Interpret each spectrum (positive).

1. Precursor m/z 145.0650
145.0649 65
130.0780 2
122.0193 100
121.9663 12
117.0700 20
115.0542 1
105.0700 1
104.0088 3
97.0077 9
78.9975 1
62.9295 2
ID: Ion formula C10H9O+; adduct and structure open. A better scan would help confirm this. Some main peaks are unassigned, so the spectrum may be mixed. tR 4.4 min.

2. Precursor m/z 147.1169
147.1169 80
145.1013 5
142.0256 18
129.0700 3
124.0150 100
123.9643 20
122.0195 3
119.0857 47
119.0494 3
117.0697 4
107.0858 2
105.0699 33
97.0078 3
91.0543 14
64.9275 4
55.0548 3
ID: Ion formula C11H15+; adduct and structure open. A better scan would help confirm this. tR 4.2 min.

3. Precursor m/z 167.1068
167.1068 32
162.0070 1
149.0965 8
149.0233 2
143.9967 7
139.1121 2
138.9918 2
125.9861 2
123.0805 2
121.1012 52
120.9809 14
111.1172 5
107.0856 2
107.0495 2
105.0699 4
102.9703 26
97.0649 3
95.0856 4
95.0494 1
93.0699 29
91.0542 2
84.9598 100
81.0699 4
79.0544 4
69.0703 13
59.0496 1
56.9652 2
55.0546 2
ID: Ion formula C10H15O2+; adduct and structure open. Some main peaks are unassigned, so the spectrum may be mixed. tR 4.1 min.

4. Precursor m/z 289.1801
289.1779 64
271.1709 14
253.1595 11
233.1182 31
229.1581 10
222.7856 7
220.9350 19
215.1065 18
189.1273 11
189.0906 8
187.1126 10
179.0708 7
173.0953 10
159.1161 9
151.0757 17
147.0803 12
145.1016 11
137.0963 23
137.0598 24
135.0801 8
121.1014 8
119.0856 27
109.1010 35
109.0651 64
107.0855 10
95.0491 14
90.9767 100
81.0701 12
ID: Precursor loses 2 H2O to 253.1595, C4H8 to 233.1182, C2H4O2 to 229.1581. Small ions: 151.0757 C9H11O2+, 147.0803 C10H11O+, 145.1016 C11H13+, 137.0963 C9H13O+, 137.0598 C8H9O2+, 135.0801 C9H11O+, 121.1014 C9H13+, 119.0856 C9H11+, 109.1010 C8H13+, 109.0651 C7H9O+, 107.0855 C8H11+, 95.0491 C6H7O+, 81.0701 C6H9+. Formula: undetermined. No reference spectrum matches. tR 4.0 min.

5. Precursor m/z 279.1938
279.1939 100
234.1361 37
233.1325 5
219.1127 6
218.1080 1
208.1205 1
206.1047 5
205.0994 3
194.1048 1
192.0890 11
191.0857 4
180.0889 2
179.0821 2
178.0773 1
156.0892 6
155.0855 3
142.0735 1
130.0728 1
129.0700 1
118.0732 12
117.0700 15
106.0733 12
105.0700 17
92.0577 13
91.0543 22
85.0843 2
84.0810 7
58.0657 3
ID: Ion formula C20H24N+; adduct and structure open. What was isolated is the M+1 isotope of that ion. tR 4.4 min.

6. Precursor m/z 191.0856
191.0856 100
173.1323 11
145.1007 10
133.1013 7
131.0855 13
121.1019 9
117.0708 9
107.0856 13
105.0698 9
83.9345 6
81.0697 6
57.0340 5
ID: Ion formula C15H11+; adduct and structure open. May be an in-source fragment. tR 4.5 min.

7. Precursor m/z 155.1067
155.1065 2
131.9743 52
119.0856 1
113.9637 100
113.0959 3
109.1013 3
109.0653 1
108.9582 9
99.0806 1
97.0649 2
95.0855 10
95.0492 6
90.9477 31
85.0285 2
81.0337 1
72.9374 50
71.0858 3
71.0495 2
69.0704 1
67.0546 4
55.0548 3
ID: C9H15O2+; most likely C9H14O2 as [M+H]+. No structure assigned. Some main peaks are unassigned, so the spectrum may be mixed. tR 4.0 min.

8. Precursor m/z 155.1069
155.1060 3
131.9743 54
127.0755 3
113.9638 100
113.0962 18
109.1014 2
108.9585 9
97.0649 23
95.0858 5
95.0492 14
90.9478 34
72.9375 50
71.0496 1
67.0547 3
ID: C9H15O2+; most likely C9H14O2 as [M+H]+. No structure assigned. Some main peaks are unassigned, so the spectrum may be mixed. tR 4.6 min.

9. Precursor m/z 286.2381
286.2379 100 precursor
271.2144 16
245.0967 1
240.1960 13 C14H26NO2+ loss of C2H6O
228.1952 3 C13H26NO2+ loss of C3H6O
200.2005 7 C12H26NO+ loss of C4H6O2
199.1935 1
165.8717 1
158.0806 1 C7H12NO3+ loss of C9H20
150.8325 1
145.0982 1
143.0944 2
134.1198 1
112.0758 9 C6H10NO+ loss of C10H22O2
110.0601 1 C6H8NO+ loss of C10H24O2
100.0754 1 C5H10NO+ loss of C11H22O2
88.0757 3 C4H10NO+ loss of C12H22O2
87.0681 1
86.0602 2 C4H8NO+
82.0654 1 C5H8N+
67.9777 1
ID: Tentative composition C16H32NO3+. (p = 0.75). tR 4.5 min.

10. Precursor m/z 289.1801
289.1797 96 precursor
247.1693 28 C16H23O2+ loss of C2H2O
231.1386 18 C15H19O2+ loss of C3H6O
220.9344 24
205.1592 9 C14H21O+ loss of C4H4O2
204.1521 8
163.0759 8 C10H11O2+ loss of C8H14O
149.8619 6
145.1015 11 C11H13+ loss of C7H12O3
135.0805 23 C9H11O+ loss of C9H14O2
121.1011 7 C9H13+ loss of C9H12O3
121.0651 10 C8H9O+ loss of C10H16O2
119.0858 8 C9H11+ loss of C9H14O3
109.0649 8 C7H9O+ loss of C11H16O2
107.0856 17 C8H11+ loss of C10H14O3
93.0701 17 C7H9+ loss of C11H16O3
90.9767 100
83.0857 39 C6H11+
81.0700 6 C6H9+
ID: Ion formula C18H25O3+; adduct and structure open. (p = 0.99). tR 4.4 min.

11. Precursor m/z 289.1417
289.1414 78 precursor
271.1703 8
231.1387 22 C15H19O2+ loss of H3NaO2
229.1588 7
220.9348 10
213.1275 13 C15H17O+ loss of H5NaO3
211.1477 4
189.1274 9 C13H17O+ loss of C2H5NaO3
187.1124 6 C13H15O+ loss of C2H7NaO3
185.1326 4
177.0900 7
173.0966 8 C12H13O+ loss of C3H9NaO3
171.1172 10 C13H15+ loss of C2H7NaO4
170.1086 4
169.1005 4
159.1176 6 C12H15+ loss of C3H7NaO4
151.0752 8 C9H11O2+ loss of C6H11NaO2
149.0966 5 C10H13O+ loss of C5H9NaO3
145.1017 6 C11H13+ loss of C4H9NaO4
137.0963 13 C9H13O+ loss of C6H9NaO3
137.0597 80 C8H9O2+ loss of C7H13NaO2
135.0802 5 C9H11O+ loss of C6H11NaO3
119.0858 7 C9H11+ loss of C6H11NaO4
109.0649 100 C7H9O+ loss of C8H13NaO3
107.0855 7 C8H11+ loss of C7H11NaO4
95.0856 12 C7H11+ loss of C8H11NaO4
90.9768 47
85.0650 13 C5H9O+
ID: C15H22NaO4+; most likely C15H22O4 as [M+Na]+. No structure assigned. A better scan would help confirm this. (p = 0.74). tR 4.1 min.

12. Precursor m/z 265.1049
265.1051 100 precursor
247.1704 18
219.1741 18
218.0316 8
205.1587 8
177.8283 8
165.1279 14
157.1004 9
151.1294 9
145.1009 12 C11H13+ loss of CH5NaO5
137.0957 16 C9H13O+ loss of C3H5NaO4
135.0801 11 C9H11O+ loss of C3H7NaO4
127.0754 16 C7H11O2+ loss of C5H7NaO3
123.0805 21 C8H11O+ loss of C4H7NaO4
121.1012 13 C9H13+ loss of C3H5NaO5
119.0856 10 C9H11+ loss of C3H7NaO5
109.1013 21 C8H13+ loss of C4H5NaO5
107.0861 9 C8H11+ loss of C4H7NaO5
99.0805 34 C6H11O+ loss of C6H7NaO4
95.0856 31 C7H11+ loss of C5H7NaO5
95.0490 15 C6H7O+ loss of C6H11NaO4
93.0700 12 C7H9+ loss of C5H9NaO5
91.0546 8 C7H7+ loss of C5H11NaO5
83.0493 9 C5H7O+ loss of C7H11NaO4
81.0700 29 C6H9+ loss of C6H9NaO5
79.0544 9 C6H7+ loss of C6H11NaO5
67.0546 13 C5H7+ loss of C7H11NaO5
55.0547 11 C4H7+
ID: C12H18NaO5+; most likely C12H18O5 as [M+Na]+. No structure assigned. A better scan would help confirm this. (p = 0.72). tR 4.7 min.

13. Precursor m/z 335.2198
335.2193 100 precursor
317.2086 12 C18H30NaO3+ loss of H2O
302.8963 3
277.1774 12 C15H26NaO3+ loss of C3H6O
225.0484 4
120.0152 3
105.0693 3 C8H9+
95.0855 3 C7H11+
70.0298 3
55.9611 3
ID: Tentative composition C18H32NaO4+. (p = 0.72). tR 4.1 min.
Possible structures for C18H32O4 [M+Na]+ (probability): 0.11 CC(C)=CCCC(C)(O)C1CCC(C)(C2COC(C)(C)O2)O1 | 0.89 not listed

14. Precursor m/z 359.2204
359.2203 85 precursor
335.9131 5
301.1779 100 C17H26NaO3+ loss of C3H6O
273.1820 6 C16H26NaO2+ loss of C4H6O2
242.8948 4
222.2038 4
190.1873 5
112.0233 4
71.9574 4
62.0436 4
ID: Tentative composition C20H32NaO4+. Another ion of the same compound would help confirm this. (p = 0.80). tR 4.7 min.

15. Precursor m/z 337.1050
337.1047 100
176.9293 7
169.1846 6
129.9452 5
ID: Tentative composition C18H18NaO5+. A better scan would help confirm this. tR 4.3 min.

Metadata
Source given for the study: environmental samples
Instrument: Q Exactive
Preparation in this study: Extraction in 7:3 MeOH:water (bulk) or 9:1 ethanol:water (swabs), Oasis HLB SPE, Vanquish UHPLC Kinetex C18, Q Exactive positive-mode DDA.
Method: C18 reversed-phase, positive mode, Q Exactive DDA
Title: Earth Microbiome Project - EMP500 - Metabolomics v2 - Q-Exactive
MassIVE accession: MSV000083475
